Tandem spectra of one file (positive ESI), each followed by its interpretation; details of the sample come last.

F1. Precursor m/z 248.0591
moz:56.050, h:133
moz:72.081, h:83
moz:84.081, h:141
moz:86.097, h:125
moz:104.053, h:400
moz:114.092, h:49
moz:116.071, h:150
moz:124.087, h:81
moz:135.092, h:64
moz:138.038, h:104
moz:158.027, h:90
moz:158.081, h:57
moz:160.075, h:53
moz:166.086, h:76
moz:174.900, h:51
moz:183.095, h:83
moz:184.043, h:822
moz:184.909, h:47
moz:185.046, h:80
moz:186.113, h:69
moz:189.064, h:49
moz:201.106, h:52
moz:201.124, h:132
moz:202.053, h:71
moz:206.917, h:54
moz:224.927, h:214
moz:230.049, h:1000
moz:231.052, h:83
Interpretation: C9H14NO5S+; most likely C9H13NO5S as [M+H]+. No structure assigned. Likely class: Carboxylic acids and derivatives. Retention 36 s.
Fragment ions: 230.049 C9H12NO4S+ (H2O lost); 202.053 C8H12NO3S+ (CH2O2 lost); 184.043 C8H10NO2S+ (CH2O2 + H2O lost); 166.086 C9H12NO2+ (H2O3S lost); 158.081 C7H12NO3+ (C2H2O2S lost); 158.027 C6H8NO2S+ (C3H6O3 lost); 138.038 C7H8NS+; 116.071 C5H10NO2+; 114.092 C6H12NO+; 104.053 C4H10NS+; 86.097 C5H12N+; 84.081 C5H10N+; 72.081 C4H10N+; 56.050 C3H6N+
Candidates for C9H13NO5S [M+H]+, with the chance of each: CSCCC(NC(=O)C=CC(=O)O)C(=O)O 0.33; C=C(C(=O)O)C(=O)NC(CCSC)C(=O)O (in silico) 0.04; not listed 0.63

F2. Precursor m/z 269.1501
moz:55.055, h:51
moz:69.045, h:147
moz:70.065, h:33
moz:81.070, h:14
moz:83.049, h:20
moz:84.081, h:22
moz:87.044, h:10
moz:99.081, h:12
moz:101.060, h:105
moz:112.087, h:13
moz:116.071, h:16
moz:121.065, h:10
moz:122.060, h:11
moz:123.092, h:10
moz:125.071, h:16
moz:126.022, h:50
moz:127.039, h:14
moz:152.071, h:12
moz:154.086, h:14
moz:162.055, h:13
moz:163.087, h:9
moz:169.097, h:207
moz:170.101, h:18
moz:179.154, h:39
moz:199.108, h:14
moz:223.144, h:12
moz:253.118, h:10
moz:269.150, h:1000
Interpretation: C13H21N2O4+; most likely C13H20N2O4 as [M+H]+. No structure assigned. A better scan would help confirm this. Retention 32 s.
Fragment ions: 269.150 C13H21N2O4+ (precursor); 253.118 C12H17N2O4+ (CH4 lost); 223.144 C12H19N2O2+ (CH2O2 lost); 199.108 C9H15N2O3+ (C4H6O lost); 179.154 C11H19N2+ (C2H2O4 lost); 169.097 C8H13N2O2+; 163.087 C9H11N2O+; 154.086 C8H12NO2+; 152.071 C8H10NO2+; 127.039 C6H7O3+; 125.071 C6H9N2O+; 123.092 C7H11N2+; 122.060 C7H8NO+; 121.065 C8H9O+; 116.071 C5H10NO2+; 101.060 C5H9O2+; 99.081 C6H11O+; 87.044 C4H7O2+; 84.081 C5H10N+; 83.049 C5H7O+; 81.070 C6H9+; 70.065 C4H8N+; 69.045 C3H5N2+; 55.055 C4H7+
Candidates for C13H20N2O4 [M+H]+, with the chance of each: CC(C)C(C(=O)O)n1cc[n+](C(C(=O)[O-])C(C)C)c1 0.13; not listed 0.87

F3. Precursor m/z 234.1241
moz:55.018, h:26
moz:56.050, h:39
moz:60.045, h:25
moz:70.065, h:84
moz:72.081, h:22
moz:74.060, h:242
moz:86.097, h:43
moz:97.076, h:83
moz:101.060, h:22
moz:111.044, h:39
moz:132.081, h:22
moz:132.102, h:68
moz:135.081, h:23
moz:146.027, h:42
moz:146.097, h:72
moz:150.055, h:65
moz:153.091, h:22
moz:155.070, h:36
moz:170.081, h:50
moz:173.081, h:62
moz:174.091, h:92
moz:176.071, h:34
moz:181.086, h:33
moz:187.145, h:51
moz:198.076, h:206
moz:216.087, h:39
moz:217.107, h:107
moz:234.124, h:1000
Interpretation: C12H16N3O2+; most likely C12H15N3O2 as [M+H]+. No structure assigned. A better scan would help confirm this. Retention 36 s.
Fragment ions: 234.124 C12H16N3O2+ (precursor); 176.071 C10H10NO2+ (C2H6N2 lost); 174.091 C11H12NO+ (CH4N2O lost); 153.091 C9H13O2+ (C3H3N3 lost); 150.055 C8H8NO2+ (C4H8N2 lost); 146.097 C10H12N+ (C2H4N2O2 lost); 135.081 C9H11O+ (C3H5N3O lost); 132.081 C9H10N+; 111.044 C6H7O2+; 101.060 C5H9O2+; 97.076 C5H9N2+; 86.097 C5H12N+; 74.060 C3H8NO+; 72.081 C4H10N+; 70.065 C4H8N+; 60.045 C2H6NO+; 56.050 C3H6N+; 55.018 C3H3O+

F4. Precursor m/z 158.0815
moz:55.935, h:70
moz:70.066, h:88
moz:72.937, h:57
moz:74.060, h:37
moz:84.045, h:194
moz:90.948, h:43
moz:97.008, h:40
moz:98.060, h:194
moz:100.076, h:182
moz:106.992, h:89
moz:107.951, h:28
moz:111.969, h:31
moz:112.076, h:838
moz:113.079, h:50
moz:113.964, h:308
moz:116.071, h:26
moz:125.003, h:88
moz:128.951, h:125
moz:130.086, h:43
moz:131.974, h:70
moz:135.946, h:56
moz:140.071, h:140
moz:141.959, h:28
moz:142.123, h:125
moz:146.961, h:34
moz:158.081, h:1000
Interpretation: C7H12NO3+; most likely C7H11NO3 as [M+H]+. No structure assigned. Retention 32 s.
Fragment ions: 158.081 C7H12NO3+ (precursor); 140.071 C7H10NO2+ (H2O lost); 130.086 C6H12NO2+ (CO lost); 112.076 C6H10NO+ (CH2O2 lost); 100.076 C5H10NO+ (C2H2O2 lost); 98.060 C5H8NO+ (C2H4O2 lost); 84.045 C4H6NO+ (C3H6O2 lost); 74.060 C3H8NO+ (C4H4O2 lost); 70.066 C4H8N+ (C3H4O3 lost)
Candidates for C7H11NO3 [M+H]+, with the chance of each: 1-ethyl-5-oxopyrrolidine-2-carboxylic acid, CCN1C(=O)CCC1C(=O)O 0.16; N-acetylproline, CC(=O)N1CCCC1C(=O)O 0.03; not listed 0.81

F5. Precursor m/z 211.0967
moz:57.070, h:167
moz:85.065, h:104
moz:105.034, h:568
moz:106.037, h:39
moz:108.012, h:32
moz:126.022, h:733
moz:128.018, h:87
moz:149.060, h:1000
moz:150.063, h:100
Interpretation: C11H15O4+; most likely C11H14O4 as [M+H]+. No structure assigned. Retention 40 s.
Fragment ions: 149.060 C9H9O2+ (C2H6O2 lost); 105.034 C7H5O+; 85.065 C5H9O+; 57.070 C4H9+
Candidates for C11H14O4 [M+H]+, with the chance of each: 2-(2-Hydroxyethoxy)ethyl benzoate, O=C(OCCOCCO)c1ccccc1 0.22; not listed 0.78

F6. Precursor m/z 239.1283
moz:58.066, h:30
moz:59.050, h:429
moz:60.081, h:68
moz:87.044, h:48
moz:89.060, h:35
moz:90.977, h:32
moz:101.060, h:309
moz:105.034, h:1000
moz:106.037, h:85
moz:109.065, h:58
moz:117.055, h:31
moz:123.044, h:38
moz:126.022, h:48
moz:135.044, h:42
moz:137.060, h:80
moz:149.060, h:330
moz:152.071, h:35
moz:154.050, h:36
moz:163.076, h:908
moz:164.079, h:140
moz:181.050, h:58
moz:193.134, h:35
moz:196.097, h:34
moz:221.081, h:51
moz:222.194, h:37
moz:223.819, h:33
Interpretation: Best ion formula, uncertain: C13H19O4+. Retention 42 s.
Fragment ions: 181.050 C9H9O4+ (C4H10 lost); 163.076 C10H11O2+ (C3H8O2 lost); 149.060 C9H9O2+ (C4H10O2 lost); 137.060 C8H9O2+; 135.044 C8H7O2+; 109.065 C7H9O+; 105.034 C7H5O+; 101.060 C5H9O2+; 87.044 C4H7O2+; 59.050 C3H7O+

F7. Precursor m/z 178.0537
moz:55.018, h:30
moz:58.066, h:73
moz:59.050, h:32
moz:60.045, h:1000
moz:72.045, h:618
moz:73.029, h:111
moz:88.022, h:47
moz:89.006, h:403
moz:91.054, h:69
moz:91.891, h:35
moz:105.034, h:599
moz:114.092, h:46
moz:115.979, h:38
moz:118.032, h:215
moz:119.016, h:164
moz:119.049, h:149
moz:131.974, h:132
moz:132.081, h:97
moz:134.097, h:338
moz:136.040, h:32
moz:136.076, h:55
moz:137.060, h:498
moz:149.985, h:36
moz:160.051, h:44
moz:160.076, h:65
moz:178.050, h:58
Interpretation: C6H12NO3S+; most likely C6H11NO3S as [M+H]+. No structure assigned. Retention 32 s.
Fragment ions: 119.016 C4H7O2S+ (C2H5NO lost); 118.032 C4H8NOS+ (C2H4O2 lost); 114.092 C6H12NO+ (O2S lost); 89.006 C3H5OS+ (C3H7NO2 lost); 88.022 C3H6NS+ (C3H6O3 lost); 73.029 C3H5O2+; 72.045 C3H6NO+; 60.045 C2H6NO+; 58.066 C3H8N+
Candidates for C6H11NO3S [M+H]+, with the chance of each: 3-(acetamidomethylsulfanyl)propanoic acid, CC(=O)NCSCCC(=O)O 0.31; not listed 0.69

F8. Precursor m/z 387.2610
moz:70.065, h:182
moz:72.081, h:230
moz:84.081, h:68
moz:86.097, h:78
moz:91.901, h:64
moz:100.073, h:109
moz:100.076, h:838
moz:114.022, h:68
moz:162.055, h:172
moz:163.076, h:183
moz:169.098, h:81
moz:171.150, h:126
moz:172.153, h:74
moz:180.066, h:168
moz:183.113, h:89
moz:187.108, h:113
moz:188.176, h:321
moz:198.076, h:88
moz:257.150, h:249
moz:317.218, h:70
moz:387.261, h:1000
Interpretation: C18H35N4O5+; most likely C18H34N4O5 as [M+H]+. No structure assigned. Likely class: Carboxylic acids and derivatives. A better scan would help confirm this. Retention 35 s.
Fragment ions: 387.261 C18H35N4O5+ (precursor); 317.218 C14H29N4O4+ (C4H6O lost); 257.150 C12H21N2O4+; 198.076 C9H12NO4+; 188.176 C9H22N3O+; 187.108 C8H15N2O3+; 183.113 C9H15N2O2+; 180.066 C9H10NO3+; 171.150 C9H19N2O+; 169.098 C8H13N2O2+; 163.076 C10H11O2+; 162.055 C9H8NO2+; 100.076 C5H10NO+; 86.097 C5H12N+; 84.081 C5H10N+; 72.081 C4H10N+; 70.065 C4H8N+

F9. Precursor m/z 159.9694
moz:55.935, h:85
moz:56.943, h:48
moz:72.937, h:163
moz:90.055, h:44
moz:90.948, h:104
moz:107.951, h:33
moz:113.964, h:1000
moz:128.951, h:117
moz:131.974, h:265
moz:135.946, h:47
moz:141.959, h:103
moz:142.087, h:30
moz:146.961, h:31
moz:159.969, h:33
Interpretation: Reads as inorganic or metal-containing ion. Retention 41 s.

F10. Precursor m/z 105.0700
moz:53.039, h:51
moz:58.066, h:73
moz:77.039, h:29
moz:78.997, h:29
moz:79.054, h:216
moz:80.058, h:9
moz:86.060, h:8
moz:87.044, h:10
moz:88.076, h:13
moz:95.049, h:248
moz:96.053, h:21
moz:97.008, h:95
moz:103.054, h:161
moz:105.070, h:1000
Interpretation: Composition C8H9+; not identified further. A better scan would help confirm this. Retention 41 s.

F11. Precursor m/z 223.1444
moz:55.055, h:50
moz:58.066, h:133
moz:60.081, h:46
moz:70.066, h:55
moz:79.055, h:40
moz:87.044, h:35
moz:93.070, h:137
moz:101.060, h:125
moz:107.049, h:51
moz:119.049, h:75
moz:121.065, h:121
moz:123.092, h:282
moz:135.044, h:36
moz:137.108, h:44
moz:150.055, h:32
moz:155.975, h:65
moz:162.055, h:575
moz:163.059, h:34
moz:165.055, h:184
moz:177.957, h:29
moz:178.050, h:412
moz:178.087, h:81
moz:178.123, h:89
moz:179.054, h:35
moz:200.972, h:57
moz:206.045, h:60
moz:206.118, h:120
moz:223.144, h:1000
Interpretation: C12H19N2O2+; most likely C12H15NO2 as [M+NH4]+. No structure assigned. Retention 34 s.

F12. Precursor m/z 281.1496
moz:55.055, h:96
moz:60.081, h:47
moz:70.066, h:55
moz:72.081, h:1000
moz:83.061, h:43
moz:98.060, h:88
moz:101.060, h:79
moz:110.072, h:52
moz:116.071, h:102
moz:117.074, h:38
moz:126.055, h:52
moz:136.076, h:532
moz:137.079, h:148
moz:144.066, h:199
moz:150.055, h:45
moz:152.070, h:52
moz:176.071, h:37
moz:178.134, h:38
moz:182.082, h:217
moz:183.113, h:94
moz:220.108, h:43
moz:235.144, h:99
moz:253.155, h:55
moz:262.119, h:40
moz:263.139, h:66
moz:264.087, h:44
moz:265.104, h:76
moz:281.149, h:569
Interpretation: Tentatively Val-Tyr, CC(C)C(N)C(=O)NC(Cc1ccc(O)cc1)C(=O)O or a related isomer (C14H20N2O4, [M+H]+). Likely class: Carboxylic acids and derivatives. Retention 36 s.
Fragment ions: 281.149 C14H21N2O4+ (precursor); 263.139 C14H19N2O3+ (H2O lost); 253.155 C13H21N2O3+ (CO lost); 235.144 C13H19N2O2+ (CH2O2 lost); 183.113 C9H15N2O2+ (C5H6O2 lost); 182.082 C9H12NO3+ (C5H9NO lost); 152.070 C8H10NO2+; 150.055 C8H8NO2+; 144.066 C6H10NO3+; 136.076 C8H10NO+; 126.055 C6H8NO2+; 116.071 C5H10NO2+; 101.060 C5H9O2+; 98.060 C5H8NO+; 83.061 C4H7N2+; 72.081 C4H10N+; 70.066 C4H8N+; 60.081 C3H10N+; 55.055 C4H7+
Candidates for C14H20N2O4 [M+H]+, with the chance of each: Val-Tyr, CC(C)C(N)C(=O)NC(Cc1ccc(O)cc1)C(=O)O 0.18; Tyrosyl-Valine, CC(C)C(NC(=O)C(N)Cc1ccc(O)cc1)C(=O)O 0.04; not listed 0.78

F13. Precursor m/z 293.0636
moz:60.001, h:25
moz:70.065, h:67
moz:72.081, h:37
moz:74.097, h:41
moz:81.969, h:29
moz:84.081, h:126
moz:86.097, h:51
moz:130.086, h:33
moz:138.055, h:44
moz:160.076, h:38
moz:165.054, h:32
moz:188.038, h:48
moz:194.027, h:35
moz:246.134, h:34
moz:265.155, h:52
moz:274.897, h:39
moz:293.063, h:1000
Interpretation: Fragments with one fitting formula: 138.055 C7H8NO2+, 130.086 C6H12NO2+, 86.097 C5H12N+, 84.081 C5H10N+, 74.097 C4H12N+, 72.081 C4H10N+, 70.065 C4H8N+. Commonly read as 86.097 (leucine or isoleucine immonium), 84.081 (lysine or pipecolate immonium), 70.065 (proline immonium), though other structures fit. No formula scored well. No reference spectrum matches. Retention 36 s.

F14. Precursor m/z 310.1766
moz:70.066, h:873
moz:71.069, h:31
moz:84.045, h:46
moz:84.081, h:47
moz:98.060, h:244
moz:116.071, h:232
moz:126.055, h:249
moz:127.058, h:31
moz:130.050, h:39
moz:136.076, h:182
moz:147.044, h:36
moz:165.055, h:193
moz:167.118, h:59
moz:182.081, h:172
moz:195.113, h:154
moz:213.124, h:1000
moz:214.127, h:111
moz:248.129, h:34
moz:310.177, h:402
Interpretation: Likely Pro-Pro-Pro, O=C(O)C1CCCN1C(=O)C1CCCN1C(=O)C1CCCN1 or a close isomer (C15H23N3O4, [M+H]+). Likely class: Polypeptides. Retention 33 s.
Fragment ions: 310.177 C15H24N3O4+ (precursor); 213.124 C10H17N2O3+ (C5H7NO lost); 195.113 C10H15N2O2+; 182.081 C9H12NO3+; 167.118 C9H15N2O+; 165.055 C9H9O3+; 136.076 C8H10NO+; 126.055 C6H8NO2+; 116.071 C5H10NO2+; 98.060 C5H8NO+; 84.081 C5H10N+; 84.045 C4H6NO+; 70.066 C4H8N+
Candidates for C15H23N3O4 [M+H]+, with the chance of each: Pro-Pro-Pro, O=C(O)C1CCCN1C(=O)C1CCCN1C(=O)C1CCCN1 0.76; not listed 0.24

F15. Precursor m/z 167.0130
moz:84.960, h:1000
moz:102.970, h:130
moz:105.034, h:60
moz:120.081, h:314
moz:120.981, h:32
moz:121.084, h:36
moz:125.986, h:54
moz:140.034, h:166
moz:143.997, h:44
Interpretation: Probably not a sample metabolite as such: calcium adduct ion, CaC5H7N2O2+. Retention 35 s.

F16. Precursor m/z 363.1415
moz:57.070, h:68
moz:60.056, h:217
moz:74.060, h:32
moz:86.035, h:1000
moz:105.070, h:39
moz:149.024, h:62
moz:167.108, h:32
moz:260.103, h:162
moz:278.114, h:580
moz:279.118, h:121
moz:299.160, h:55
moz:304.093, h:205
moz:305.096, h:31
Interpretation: Fragments with one fitting formula: 57.070 C4H9+. No formula scored well. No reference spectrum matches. Retention 39 s.

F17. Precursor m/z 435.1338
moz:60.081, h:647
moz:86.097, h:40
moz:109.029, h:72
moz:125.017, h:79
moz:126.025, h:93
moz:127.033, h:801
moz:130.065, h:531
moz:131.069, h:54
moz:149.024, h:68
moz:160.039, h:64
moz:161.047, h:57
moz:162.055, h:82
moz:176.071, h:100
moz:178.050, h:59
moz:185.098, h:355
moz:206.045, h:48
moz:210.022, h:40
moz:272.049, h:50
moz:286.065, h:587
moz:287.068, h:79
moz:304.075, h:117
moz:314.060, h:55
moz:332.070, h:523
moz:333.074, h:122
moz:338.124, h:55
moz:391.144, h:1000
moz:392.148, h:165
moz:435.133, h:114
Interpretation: Precursor loses CO2 to 391.144. Ranked ion formulas (unconfirmed): C19H23N4O6S+ (89% of fragment height). If right, neutral C19H22N4O6S, [M+H]+. Assuming C19H23N4O6S+: main product ions: 391.144 C18H23N4O4S+, 332.070 C15H14N3O4S+, 314.060 C15H12N3O3S+, 304.075 C14H14N3O3S+, 286.065 C14H12N3O2S+, 272.049 C13H10N3O2S+, 206.045 C10H8NO4+, 178.050 C9H8NO3+, 176.071 C10H10NO2+, 162.055 C9H8NO2+, 160.039 C9H6NO2+, 149.024 C8H5O3+, 130.065 C9H8N+, 127.033 C5H7N2S+, 125.017 C5H5N2S+, 109.029 C6H5O2+, 60.081 C3H10N+. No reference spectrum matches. Retention 33 s.

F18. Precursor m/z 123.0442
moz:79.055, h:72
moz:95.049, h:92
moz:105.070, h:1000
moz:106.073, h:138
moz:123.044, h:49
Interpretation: Best ion formula, uncertain: C7H7O2+. Much of the strong signal is not assigned to this ion. Retention 39 s.

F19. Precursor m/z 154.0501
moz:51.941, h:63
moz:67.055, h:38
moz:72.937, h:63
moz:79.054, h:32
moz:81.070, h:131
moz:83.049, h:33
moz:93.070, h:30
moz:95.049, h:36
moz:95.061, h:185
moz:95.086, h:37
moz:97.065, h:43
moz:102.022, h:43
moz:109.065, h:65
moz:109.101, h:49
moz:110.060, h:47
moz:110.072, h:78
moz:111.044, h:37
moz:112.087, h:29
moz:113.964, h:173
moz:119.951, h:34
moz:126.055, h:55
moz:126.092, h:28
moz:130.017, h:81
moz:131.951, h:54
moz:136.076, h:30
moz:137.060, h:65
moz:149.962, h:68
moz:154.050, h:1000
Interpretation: Best ion formula, uncertain: C7H8NO3+. A better scan would help confirm this. Retention 34 s.

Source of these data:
Species: Mus musculus
Acquired on: Q Exactive
This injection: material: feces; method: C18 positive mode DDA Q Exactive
Project: Maternal Infant Mouse Antibiotics
MassIVE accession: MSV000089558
